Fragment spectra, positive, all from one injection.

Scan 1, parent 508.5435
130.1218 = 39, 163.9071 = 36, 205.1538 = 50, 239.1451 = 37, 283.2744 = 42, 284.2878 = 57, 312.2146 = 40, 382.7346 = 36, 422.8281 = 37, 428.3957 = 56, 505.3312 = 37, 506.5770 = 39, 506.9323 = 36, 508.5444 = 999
Best ion formula, uncertain: C34H70NO+. A better scan would help confirm this. tR 530 s.

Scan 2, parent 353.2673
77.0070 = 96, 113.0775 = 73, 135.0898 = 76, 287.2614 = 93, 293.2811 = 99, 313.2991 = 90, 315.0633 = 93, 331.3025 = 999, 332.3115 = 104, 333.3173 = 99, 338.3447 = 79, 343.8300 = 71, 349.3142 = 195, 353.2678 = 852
Best ion formula, uncertain: C19H38NaO4+. This ion alone may not settle the call. Much of the strong signal is not assigned to this ion. tR 430 s.

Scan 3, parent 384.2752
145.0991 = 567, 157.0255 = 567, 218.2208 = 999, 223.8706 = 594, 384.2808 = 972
Best ion formula, uncertain: C21H38NO5+. tR 450 s.

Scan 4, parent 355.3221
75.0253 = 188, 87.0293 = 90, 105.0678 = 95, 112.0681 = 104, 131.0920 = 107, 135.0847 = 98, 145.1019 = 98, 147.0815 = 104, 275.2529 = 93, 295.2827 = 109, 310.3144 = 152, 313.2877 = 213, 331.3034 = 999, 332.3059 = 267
Fragments with one fitting formula: 145.1019 C11H13+. Formula: undetermined. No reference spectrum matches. tR 469 s.

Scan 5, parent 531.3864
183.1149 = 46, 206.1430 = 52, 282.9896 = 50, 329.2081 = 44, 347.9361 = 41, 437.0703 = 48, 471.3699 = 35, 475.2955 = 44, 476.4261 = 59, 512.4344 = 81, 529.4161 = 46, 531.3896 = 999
Best ion formula, uncertain: C27H56NaO8+. This ion alone may not settle the call. tR 403 s.

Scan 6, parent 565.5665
117.0916 = 15, 281.2970 = 103, 282.2794 = 708 "C18H36NO+", 283.2834 = 130, 284.2841 = 12, 299.3062 = 124 "C18H39N2O+", 300.3058 = 29, 309.3233 = 107, 310.3107 = 659 "C20H40NO+", 311.3132 = 195, 312.3159 = 14, 327.3370 = 132 "C20H43N2O+", 328.3391 = 51, 565.5666 = 999 "precursor"
[M+H]+ of C36H72N2O2; probably N-[2-(hexadecanoylamino)ethyl]octadecanamide, CCCCCCCCCCCCCCCCCC(=O)NCCNC(=O)CCCCCCCCCCCCCCC or a near isomer. Class: Fatty Acyls. A better scan would help confirm this. Estimated probability 0.74. tR 534 s.
Ranked candidates for C36H72N2O2 [M+H]+: N-[2-(hexadecanoylamino)ethyl]octadecanamide, CCCCCCCCCCCCCCCCCC(=O)NCCNC(=O)CCCCCCCCCCCCCCC, p=0.74; not listed, p=0.26

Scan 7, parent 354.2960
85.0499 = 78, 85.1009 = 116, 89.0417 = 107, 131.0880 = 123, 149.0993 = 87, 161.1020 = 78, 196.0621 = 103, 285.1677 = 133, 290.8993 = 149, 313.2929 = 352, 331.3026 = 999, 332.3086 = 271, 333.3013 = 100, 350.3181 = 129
Fragments with one fitting formula: 85.1009 C6H13+. Formula: undetermined. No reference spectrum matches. tR 439 s.

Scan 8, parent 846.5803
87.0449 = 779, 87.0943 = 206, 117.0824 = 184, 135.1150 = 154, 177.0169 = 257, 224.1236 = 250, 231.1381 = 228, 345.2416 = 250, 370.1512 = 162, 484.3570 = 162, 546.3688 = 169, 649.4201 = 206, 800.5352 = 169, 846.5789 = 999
Best ion formula, uncertain: C42H85O16+. What was isolated is the M+1 isotope of that ion. tR 416 s.

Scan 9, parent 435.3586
85.1015 = 65 "C6H13+", 98.9844 = 999 "H4O4P+", 107.0857 = 56 "C8H11+", 116.9947 = 214, 174.9942 = 58, 175.1656 = 56, 198.0053 = 54, 199.9827 = 54, 267.1667 = 106, 270.7950 = 60, 282.1070 = 41, 375.2141 = 52, 379.2078 = 58, 433.2976 = 73
Tentatively Tris(2-ethylhexyl)phosphate, CCCCC(CC)COP(=O)(OCC(CC)CCCC)OCC(CC)CCCC (C24H51O4P, [M+H]+). Class: Organic phosphoric acids and derivatives. A better scan would help confirm this. Estimated probability 0.57. tR 464 s.
Ranked candidates for C24H51O4P [M+H]+: Tris(2-ethylhexyl)phosphate, CCCCC(CC)COP(=O)(OCC(CC)CCCC)OCC(CC)CCCC, p=0.57; didodecyl hydrogen phosphate, CCCCCCCCCCCCOP(=O)(O)OCCCCCCCCCCCC, p=0.03; trioctyl phosphate, CCCCCCCCOP(=O)(OCCCCCCCC)OCCCCCCCC, p=0.03; not listed, p=0.37

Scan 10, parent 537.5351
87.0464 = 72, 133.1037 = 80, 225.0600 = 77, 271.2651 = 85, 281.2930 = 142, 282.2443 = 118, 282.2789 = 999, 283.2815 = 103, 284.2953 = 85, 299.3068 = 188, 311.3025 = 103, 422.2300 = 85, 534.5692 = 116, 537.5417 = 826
Ranked ion formulas (unconfirmed): C34H69N2O2+ (score 0.19, explains 32%). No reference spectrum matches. tR 557 s.

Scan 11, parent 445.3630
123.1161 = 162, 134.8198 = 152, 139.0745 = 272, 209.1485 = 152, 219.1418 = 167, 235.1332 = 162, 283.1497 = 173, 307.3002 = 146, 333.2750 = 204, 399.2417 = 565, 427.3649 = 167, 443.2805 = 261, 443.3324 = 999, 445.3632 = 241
Fragments with one fitting formula: 123.1161 C9H15+. Formula: undetermined. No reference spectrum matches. tR 538 s.

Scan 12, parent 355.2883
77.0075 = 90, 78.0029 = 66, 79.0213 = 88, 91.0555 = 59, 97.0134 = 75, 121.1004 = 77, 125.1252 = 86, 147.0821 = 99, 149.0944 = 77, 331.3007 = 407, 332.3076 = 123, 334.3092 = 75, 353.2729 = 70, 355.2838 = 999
Fragments with one fitting formula: 121.1004 C9H13+. Formula: undetermined. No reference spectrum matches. tR 404 s.

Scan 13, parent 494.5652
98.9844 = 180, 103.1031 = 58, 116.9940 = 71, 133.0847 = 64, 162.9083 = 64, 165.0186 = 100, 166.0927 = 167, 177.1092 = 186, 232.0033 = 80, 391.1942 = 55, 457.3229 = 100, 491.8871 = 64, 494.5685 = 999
Best ion formula, uncertain: C34H72N+. A better scan would help confirm this. tR 494 s.

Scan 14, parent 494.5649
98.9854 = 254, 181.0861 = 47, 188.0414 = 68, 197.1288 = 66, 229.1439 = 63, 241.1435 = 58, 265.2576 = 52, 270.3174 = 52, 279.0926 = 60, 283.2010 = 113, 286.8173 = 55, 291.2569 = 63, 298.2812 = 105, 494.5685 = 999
Best ion formula, uncertain: C34H72N+. tR 525 s.

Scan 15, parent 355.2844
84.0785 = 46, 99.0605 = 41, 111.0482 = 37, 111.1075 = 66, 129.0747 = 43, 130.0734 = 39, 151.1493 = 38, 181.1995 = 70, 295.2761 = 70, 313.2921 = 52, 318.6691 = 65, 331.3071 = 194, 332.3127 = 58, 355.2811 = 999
The ion is C21H39O4+. A better scan would help confirm this. tR 406 s.

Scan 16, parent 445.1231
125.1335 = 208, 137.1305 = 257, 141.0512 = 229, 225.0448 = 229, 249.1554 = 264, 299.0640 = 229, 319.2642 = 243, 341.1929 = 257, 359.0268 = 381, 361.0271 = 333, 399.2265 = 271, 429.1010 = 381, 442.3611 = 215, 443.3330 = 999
Likely siloxane background ion. A better scan would help confirm this. Estimated probability 0.79. tR 519 s.

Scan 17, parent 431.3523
98.9847 = 124, 137.0614 = 88, 151.0757 = 78 "C9H11O2+", 163.1159 = 53, 165.0535 = 69 "C9H9O3+", 165.0922 = 94, 167.0699 = 420 "C9H11O3+", 177.0945 = 57, 193.0836 = 64, 207.1008 = 112 "C12H15O3+", 221.1172 = 58 "C13H17O3+", 413.3526 = 46, 429.2839 = 114, 431.3541 = 999 "precursor"
The ion is C28H47O3+. Class: Prenol lipids. A better scan would help confirm this. Estimated probability 0.95. tR 553 s.

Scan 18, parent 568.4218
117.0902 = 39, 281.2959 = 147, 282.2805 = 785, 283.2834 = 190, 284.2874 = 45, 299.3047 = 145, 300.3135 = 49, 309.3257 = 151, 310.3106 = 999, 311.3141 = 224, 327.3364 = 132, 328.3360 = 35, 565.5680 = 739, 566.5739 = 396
Best ion formula, uncertain: C32H58NO7+. A better scan would help confirm this. Much of the strong signal is not assigned to this ion. tR 548 s.

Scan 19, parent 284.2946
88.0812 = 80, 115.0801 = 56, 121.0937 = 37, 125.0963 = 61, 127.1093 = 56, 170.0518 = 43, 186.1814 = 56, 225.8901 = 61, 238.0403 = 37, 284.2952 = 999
Best ion formula, uncertain: C18H38NO+. tR 465 s.

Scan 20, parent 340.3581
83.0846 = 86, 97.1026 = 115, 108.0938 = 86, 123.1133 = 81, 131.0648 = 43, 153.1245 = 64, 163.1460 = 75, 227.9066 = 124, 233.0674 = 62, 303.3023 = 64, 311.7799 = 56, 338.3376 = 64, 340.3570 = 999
The ion is C22H46NO+. A better scan would help confirm this. tR 533 s.

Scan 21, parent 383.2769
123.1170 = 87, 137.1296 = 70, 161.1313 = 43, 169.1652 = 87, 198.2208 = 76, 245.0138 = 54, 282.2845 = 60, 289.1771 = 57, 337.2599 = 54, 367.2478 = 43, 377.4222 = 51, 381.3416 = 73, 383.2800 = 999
Best ion formula, uncertain: C22H39O5+. A better scan would help confirm this. tR 444 s.

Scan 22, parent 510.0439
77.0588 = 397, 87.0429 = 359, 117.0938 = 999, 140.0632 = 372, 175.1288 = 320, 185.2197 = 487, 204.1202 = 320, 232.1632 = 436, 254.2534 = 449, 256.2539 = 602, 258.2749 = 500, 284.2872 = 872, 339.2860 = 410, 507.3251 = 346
Fragments with one fitting formula: 87.0429 C4H7O2+, 77.0588 C3H9O2+. Formula: undetermined. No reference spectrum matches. tR 515 s.

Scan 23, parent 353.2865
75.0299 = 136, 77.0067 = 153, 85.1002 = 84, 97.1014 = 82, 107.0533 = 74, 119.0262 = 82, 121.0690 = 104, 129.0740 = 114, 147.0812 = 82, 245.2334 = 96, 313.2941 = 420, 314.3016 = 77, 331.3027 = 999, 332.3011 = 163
Fragments with one fitting formula: 97.1014 C7H13+, 85.1002 C6H13+. Formula: undetermined. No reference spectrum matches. tR 477 s.

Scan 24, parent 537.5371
166.1324 = 92, 254.0557 = 113, 255.2594 = 101, 281.2942 = 190 "C18H37N2+", 282.2770 = 999 "C18H36NO+", 283.2794 = 131, 284.8021 = 89, 299.3076 = 190, 454.0874 = 95, 477.2931 = 98, 478.2935 = 152, 493.2379 = 92, 506.3877 = 89, 537.5358 = 357 "precursor"
Ion C34H69N2O2+, likely [M+H]+ of C34H68N2O2; structure open. A better scan would help confirm this. Estimated probability 0.72. tR 536 s.
Ranked candidates for C34H68N2O2 [M+H]+: N-[2-(hexadecanoylamino)ethyl]hexadecanamide, CCCCCCCCCCCCCCCC(=O)NCCNC(=O)CCCCCCCCCCCCCCC, p=0.21; 2-hexyl-N-[2-(2-hexyldecanoylamino)ethyl]decanamide, CCCCCCCCC(CCCCCC)C(=O)NCCNC(=O)C(CCCCCC)CCCCCCCC, p=0.04; 2-[2-(hexadecanoylamino)ethyl]hexadecanamide, CCCCCCCCCCCCCCCC(=O)NCCC(CCCCCCCCCCCCCC)C(N)=O, p=0.03; not listed, p=0.72

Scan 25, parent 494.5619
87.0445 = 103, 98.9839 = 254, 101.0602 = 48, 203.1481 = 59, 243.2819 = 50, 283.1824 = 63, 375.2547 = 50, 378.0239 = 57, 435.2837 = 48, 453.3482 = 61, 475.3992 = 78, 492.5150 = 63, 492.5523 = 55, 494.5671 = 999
Fragments with one fitting formula: 101.0602 C5H9O2+, 87.0445 C4H7O2+. Formula: undetermined. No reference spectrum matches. tR 558 s.

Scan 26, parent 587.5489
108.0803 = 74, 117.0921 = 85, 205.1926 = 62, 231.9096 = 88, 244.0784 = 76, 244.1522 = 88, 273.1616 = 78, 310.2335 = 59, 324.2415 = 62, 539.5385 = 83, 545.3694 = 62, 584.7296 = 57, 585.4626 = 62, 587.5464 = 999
Best ion formula, uncertain: C36H72N2NaO2+. This ion alone may not settle the call. tR 534 s.

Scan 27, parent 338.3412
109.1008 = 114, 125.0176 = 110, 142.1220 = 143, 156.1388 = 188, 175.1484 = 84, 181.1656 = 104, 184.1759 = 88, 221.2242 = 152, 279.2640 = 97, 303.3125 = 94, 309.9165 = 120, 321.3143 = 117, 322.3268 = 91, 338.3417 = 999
Ion C22H44NO+, likely [M+H]+ of C22H43NO; structure open. tR 461 s.

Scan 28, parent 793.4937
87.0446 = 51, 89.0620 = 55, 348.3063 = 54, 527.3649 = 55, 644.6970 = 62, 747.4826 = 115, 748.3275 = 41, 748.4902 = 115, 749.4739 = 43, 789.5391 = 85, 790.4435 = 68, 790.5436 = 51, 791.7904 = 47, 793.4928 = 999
The ion is C38H74NaO15+. This ion alone may not settle the call. tR 402 s.

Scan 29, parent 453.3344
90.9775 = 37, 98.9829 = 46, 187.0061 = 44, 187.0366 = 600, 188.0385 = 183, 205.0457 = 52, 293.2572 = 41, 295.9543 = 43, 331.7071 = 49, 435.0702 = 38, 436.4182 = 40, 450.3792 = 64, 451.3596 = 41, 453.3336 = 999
Best ion formula, uncertain: C30H45O3+. A better scan would help confirm this. tR 551 s.

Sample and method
Instrument: maXis
Study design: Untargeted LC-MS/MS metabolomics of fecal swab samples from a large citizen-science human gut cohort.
Run type: blank
Dataset: AmericanGut3K dataset
Keywords: Fecal
